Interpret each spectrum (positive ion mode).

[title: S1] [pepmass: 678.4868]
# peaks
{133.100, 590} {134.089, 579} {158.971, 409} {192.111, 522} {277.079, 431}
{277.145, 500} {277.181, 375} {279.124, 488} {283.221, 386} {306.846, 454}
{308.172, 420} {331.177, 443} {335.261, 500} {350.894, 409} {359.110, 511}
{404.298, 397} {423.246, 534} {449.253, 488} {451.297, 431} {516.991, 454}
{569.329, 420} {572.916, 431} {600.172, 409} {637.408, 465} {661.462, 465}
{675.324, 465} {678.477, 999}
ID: Ion formula probably C35H68NO11+. This scan alone may not settle the call. It comes off at 376 s.

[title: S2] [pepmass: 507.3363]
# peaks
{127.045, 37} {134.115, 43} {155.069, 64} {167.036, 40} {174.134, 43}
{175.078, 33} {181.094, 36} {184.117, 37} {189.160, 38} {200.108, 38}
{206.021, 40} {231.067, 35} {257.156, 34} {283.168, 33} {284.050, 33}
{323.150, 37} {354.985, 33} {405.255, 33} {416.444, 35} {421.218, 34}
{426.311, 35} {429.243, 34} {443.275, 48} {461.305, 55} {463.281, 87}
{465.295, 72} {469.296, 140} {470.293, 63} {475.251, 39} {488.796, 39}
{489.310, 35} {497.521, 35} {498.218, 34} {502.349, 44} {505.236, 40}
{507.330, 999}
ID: Ion formula probably C29H47O7+. This scan alone may not settle the call. It comes off at 386 s.

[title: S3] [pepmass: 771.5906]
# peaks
{133.084, 69} {165.811, 70} {202.771, 77} {205.159, 57} [C14H21O+] {218.920, 57}
{308.158, 67} {311.075, 61} {311.256, 999} [C19H35O3+] {311.356, 60} {312.257, 254}
{312.298, 102} {314.059, 55} {314.182, 60} {322.710, 61} {349.179, 161}
{363.324, 57} [C24H43O2+] {409.306, 57} {427.330, 67} [C25H48O3P+] {430.909, 75} {431.152, 58}
{431.272, 70} [C19H44O8P+] {441.918, 72} {447.247, 69} [C22H40O7P+] {449.277, 75} {450.258, 63}
{466.332, 58} {482.291, 66} {483.308, 210} [C23H48O8P+] {483.380, 64} [C25H56O6P+] {484.305, 63}
{486.852, 63} {501.104, 61} {558.836, 60} {634.872, 67} {636.307, 72}
{639.374, 58}
ID: Ion formula probably C44H84O8P+. It comes off at 418 s.

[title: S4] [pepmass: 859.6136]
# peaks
{147.118, 55} [C11H15+] {171.007, 62} {173.022, 56} {214.974, 56} {216.925, 52}
{226.952, 204} {227.952, 75} {243.944, 73} {292.116, 59} {292.899, 58}
{315.161, 61} [C19H23O4+] {320.866, 79} {415.271, 65} {439.511, 63} {440.949, 55}
{441.296, 999} {442.299, 433} {443.303, 106} {444.281, 54} {449.273, 218} [C29H37O4+]
{465.263, 71} {524.824, 65} {582.877, 62} {618.600, 55} {701.422, 54}
{705.455, 55} {718.556, 55} {719.885, 61} {725.471, 56} {728.766, 61}
{746.240, 67} {756.584, 79} {789.451, 61} {789.837, 55} {816.589, 58}
{857.558, 148}
ID: The ion is C52H84NaO8+. This scan alone may not settle the call. It comes off at 634 s.
Possible structures for C26H42O4 [2M+Na]+ (probability): Diisononyl phthalate, CC(C)CCCCCCOC(=O)c1ccccc1C(=O)OCCCCCCC(C)C: 30%; Bis(3,5,5-trimethylhexyl) phthalate, CC(CCOC(=O)c1ccccc1C(=O)OCCC(C)CC(C)(C)C)CC(C)(C)C: 10%; Dinonyl phthalate, CCCCCCCCCOC(=O)c1ccccc1C(=O)OCCCCCCCCC: 9%; bis(2,4-dimethylheptyl) benzene-1,2-dicarboxylate, CCCC(C)CC(C)COC(=O)c1ccccc1C(=O)OCC(C)CC(C)CCC: 7%; bis(2,6-dimethylheptyl) benzene-1,2-dicarboxylate, CC(C)CCCC(C)COC(=O)c1ccccc1C(=O)OCC(C)CCCC(C)C: 3%; something else: 41%

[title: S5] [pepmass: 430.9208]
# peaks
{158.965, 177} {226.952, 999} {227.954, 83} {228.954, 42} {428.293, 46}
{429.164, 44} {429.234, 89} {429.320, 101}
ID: Reads as inorganic or metal-containing ion. This scan alone may not settle the call. It comes off at 640 s.

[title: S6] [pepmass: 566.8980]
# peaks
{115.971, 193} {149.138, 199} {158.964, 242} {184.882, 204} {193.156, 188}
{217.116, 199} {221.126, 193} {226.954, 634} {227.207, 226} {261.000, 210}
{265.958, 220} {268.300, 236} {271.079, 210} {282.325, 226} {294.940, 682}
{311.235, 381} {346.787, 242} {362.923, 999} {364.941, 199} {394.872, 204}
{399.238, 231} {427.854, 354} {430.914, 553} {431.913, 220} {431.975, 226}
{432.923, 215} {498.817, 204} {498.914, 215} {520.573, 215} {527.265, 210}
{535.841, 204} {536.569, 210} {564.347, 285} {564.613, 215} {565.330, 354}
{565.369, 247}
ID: Reads as inorganic or metal-containing ion. This scan alone may not settle the call. It comes off at 643 s.

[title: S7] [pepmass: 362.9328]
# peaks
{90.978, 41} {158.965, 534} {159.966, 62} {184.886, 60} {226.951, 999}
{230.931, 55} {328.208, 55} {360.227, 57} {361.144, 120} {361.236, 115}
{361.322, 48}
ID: Reads as inorganic or metal-containing ion. It comes off at 647 s.

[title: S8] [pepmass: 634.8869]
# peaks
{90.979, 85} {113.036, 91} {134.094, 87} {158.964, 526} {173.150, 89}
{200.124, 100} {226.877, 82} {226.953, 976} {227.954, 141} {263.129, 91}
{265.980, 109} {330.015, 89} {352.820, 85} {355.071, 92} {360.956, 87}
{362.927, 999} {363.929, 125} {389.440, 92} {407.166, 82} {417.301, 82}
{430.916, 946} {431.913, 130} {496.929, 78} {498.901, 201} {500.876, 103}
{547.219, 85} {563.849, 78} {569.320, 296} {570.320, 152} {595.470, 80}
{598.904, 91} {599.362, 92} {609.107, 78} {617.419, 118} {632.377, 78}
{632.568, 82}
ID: Reads as inorganic or metal-containing ion. It comes off at 664 s.

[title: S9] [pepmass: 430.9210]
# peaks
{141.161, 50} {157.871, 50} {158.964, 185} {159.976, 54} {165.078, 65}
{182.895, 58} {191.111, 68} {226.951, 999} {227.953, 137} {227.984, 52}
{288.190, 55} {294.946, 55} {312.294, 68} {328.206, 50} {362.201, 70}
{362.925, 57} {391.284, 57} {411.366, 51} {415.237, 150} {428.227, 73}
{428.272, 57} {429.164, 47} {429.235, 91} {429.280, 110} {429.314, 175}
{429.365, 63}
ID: Reads as inorganic or metal-containing ion. This scan alone may not settle the call. It comes off at 671 s.

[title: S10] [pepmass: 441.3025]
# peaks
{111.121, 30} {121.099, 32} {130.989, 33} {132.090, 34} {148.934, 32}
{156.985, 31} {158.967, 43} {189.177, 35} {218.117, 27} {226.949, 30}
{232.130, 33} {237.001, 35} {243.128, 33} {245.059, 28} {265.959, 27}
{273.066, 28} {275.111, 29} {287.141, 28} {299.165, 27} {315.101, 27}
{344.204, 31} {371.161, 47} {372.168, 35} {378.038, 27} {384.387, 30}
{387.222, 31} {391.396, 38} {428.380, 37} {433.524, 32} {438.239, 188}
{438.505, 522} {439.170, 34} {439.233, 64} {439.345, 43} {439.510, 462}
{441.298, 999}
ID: Ion formula probably C26H42NaO4+. This scan alone may not settle the call. Some main peaks are unassigned, so the spectrum may be mixed. It comes off at 693 s.

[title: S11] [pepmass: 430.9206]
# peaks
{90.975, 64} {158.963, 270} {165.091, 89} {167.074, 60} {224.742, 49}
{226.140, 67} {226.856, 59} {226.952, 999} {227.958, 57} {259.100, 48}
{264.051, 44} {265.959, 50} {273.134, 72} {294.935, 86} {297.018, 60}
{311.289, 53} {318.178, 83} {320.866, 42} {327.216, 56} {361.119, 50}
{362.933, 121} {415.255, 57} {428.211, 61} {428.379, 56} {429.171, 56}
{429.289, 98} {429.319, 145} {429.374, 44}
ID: Reads as inorganic or metal-containing ion. It comes off at 702 s.

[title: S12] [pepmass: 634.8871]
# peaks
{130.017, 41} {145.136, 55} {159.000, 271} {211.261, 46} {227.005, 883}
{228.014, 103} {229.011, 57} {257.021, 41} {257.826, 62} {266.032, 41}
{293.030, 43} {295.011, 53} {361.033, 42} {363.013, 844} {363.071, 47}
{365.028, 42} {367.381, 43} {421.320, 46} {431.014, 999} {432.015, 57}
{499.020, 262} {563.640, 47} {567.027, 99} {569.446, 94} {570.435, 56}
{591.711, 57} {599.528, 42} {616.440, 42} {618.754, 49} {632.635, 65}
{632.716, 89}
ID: Reads as inorganic or metal-containing ion. This scan alone may not settle the call. It comes off at 725 s.

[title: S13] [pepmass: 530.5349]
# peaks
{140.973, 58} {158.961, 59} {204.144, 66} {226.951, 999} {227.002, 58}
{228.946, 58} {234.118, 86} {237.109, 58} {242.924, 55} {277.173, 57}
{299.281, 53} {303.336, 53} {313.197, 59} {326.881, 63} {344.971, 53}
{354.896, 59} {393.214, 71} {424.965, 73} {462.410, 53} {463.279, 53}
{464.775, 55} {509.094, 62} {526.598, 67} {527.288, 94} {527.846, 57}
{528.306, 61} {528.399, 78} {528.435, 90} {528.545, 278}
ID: Reads as inorganic or metal-containing ion. This scan alone may not settle the call. It comes off at 735 s.

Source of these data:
Species: Cyanobacteria
Instrument: maXis
Study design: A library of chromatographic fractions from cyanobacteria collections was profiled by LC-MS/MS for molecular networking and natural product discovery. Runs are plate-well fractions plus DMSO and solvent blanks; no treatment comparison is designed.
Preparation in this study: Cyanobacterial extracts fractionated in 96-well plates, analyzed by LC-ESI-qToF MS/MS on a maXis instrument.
Sample: method: LC-ESI-qToF MS/MS, maXis
Title: Cyanobacteria
Accession: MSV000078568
